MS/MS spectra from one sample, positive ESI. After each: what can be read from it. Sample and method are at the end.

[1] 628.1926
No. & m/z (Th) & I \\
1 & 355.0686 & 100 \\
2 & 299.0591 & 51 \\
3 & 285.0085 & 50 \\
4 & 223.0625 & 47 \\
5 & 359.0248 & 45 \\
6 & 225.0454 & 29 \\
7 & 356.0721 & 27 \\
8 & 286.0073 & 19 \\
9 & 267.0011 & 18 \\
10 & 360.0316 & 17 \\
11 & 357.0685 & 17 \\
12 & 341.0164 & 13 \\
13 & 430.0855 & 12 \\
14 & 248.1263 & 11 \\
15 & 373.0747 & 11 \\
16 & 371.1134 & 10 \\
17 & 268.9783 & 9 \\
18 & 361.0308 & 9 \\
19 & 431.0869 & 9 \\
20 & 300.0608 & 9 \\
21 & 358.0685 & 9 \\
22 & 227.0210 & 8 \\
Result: Likely siloxane background ion. Estimated probability 0.95. RT = 9.1 min

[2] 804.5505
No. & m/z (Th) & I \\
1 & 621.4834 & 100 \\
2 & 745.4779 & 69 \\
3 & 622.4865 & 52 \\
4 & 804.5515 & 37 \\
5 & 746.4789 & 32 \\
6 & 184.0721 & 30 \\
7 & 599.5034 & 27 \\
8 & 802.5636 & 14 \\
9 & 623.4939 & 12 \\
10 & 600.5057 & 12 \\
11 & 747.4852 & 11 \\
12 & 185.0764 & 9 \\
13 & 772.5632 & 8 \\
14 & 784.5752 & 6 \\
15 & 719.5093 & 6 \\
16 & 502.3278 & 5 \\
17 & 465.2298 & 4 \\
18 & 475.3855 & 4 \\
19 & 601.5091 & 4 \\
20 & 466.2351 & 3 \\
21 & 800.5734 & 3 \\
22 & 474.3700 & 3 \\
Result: A weak lead: PC 36:4, C44H80NO8P, [M+Na]+. Estimated probability 0.54. RT = 9.1 min.
Fragment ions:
  184.0721 C10H11NNaO+
  745.4779 C41H71NaO8P+ (loss of C3H9N)
  804.5515 C44H80NNaO8P+ precursor

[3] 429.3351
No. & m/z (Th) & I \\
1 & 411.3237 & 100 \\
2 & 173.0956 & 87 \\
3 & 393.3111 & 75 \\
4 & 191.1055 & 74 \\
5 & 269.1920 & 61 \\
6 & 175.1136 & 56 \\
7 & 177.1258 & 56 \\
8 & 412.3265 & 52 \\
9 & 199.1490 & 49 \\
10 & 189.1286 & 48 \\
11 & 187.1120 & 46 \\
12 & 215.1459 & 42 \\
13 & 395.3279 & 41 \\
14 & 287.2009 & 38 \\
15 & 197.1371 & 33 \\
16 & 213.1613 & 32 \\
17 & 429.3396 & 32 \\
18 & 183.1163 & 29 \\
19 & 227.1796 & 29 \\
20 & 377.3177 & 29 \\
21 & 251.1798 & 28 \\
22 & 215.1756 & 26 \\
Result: Ion formula C28H45O3+; adduct and structure open. RT = 8.9 min

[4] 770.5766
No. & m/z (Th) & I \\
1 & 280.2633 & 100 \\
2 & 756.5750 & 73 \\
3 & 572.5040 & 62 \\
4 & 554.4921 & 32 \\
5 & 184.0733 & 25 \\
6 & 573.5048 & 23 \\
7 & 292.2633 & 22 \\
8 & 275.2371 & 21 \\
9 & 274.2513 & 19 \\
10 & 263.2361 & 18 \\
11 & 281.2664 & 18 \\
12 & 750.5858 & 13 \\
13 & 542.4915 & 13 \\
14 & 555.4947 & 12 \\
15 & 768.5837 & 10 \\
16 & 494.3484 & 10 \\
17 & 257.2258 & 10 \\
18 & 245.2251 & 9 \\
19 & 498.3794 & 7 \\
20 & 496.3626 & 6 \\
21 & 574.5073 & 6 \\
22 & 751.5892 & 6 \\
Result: Ion formula probably C43H80NO10+. Another ion of the same compound would help confirm this. Estimated probability 0.62. RT = 9.1 min.
Fragment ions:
  184.0733 C9H12O4+•
  245.2251 C18H29+
  257.2258 C19H29+
  263.2361 C18H31O+
  275.2371 C19H31O+
  280.2633 C18H34NO+
  292.2633 C19H34NO+
  494.3484 C28H48NO6+
  496.3626 C28H50NO6+
  498.3794 C28H52NO6+
  542.4915 C36H64NO2+
  572.5040 C37H66NO3+ (loss of C6H14O7)

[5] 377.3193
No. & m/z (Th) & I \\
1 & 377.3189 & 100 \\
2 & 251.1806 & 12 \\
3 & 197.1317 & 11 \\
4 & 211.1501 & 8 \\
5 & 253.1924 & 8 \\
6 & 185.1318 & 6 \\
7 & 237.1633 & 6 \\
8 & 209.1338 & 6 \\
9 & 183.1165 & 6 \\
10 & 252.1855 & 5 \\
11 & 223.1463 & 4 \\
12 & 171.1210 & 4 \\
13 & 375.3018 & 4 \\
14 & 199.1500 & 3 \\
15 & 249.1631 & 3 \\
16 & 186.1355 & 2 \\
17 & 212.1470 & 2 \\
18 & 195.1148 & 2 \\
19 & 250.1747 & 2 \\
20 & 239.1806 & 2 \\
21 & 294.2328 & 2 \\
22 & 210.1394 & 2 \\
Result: Ion formula probably C28H41+. This scan alone may not settle the call. RT = 8.9 min

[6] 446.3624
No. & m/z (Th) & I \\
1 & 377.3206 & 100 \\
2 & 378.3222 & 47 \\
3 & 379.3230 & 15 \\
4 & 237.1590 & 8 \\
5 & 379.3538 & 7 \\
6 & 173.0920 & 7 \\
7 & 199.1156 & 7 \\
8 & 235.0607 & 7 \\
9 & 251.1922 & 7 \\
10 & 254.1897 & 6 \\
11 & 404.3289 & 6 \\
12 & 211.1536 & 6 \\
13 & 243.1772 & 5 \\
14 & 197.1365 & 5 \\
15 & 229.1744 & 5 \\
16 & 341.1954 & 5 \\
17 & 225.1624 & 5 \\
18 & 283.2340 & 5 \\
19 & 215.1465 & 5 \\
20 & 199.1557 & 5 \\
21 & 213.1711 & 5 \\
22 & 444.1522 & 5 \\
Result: Ion formula probably C28H48NO3+. RT = 9.0 min

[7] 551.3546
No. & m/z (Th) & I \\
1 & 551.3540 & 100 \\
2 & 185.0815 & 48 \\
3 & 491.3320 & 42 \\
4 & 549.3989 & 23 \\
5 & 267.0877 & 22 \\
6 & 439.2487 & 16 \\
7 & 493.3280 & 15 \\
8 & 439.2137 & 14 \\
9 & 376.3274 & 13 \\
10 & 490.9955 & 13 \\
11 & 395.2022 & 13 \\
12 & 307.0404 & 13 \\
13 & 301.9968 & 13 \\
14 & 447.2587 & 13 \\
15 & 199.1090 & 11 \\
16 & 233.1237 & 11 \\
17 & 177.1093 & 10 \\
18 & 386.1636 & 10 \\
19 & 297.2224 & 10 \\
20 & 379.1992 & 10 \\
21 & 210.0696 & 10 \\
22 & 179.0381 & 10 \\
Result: Ion formula probably C29H52NaO8+. This scan alone may not settle the call. RT = 9.0 min

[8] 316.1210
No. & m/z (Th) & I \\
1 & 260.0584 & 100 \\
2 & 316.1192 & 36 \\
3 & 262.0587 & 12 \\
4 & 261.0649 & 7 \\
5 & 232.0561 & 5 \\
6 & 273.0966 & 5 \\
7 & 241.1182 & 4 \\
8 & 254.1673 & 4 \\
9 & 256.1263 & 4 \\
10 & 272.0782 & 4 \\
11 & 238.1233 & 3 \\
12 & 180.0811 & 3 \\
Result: [M+H]+ of C17H18ClN3O; best candidate, uncertain: Bumetrizole, Cc1cc(-n2nc3ccc(Cl)cc3n2)c(O)c(C(C)(C)C)c1. This scan alone may not settle the call. Estimated probability 0.58. RT = 9.0 min.
Structure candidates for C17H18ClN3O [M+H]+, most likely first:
  Bumetrizole, Cc1cc(-n2nc3ccc(Cl)cc3n2)c(O)c(C(C)(C)C)c1, p=0.58
  other, p=0.42
Fragment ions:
  260.0584 C13H11ClN3O+ (loss of C4H8)
  316.1192 C17H19ClN3O+ precursor

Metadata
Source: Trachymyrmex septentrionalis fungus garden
Instrument: maXis
Extract: dichloromethane/methanol
Method: C18 reversed phase, ESI, maXis Q-TOF
Material: fungus garden
Dataset: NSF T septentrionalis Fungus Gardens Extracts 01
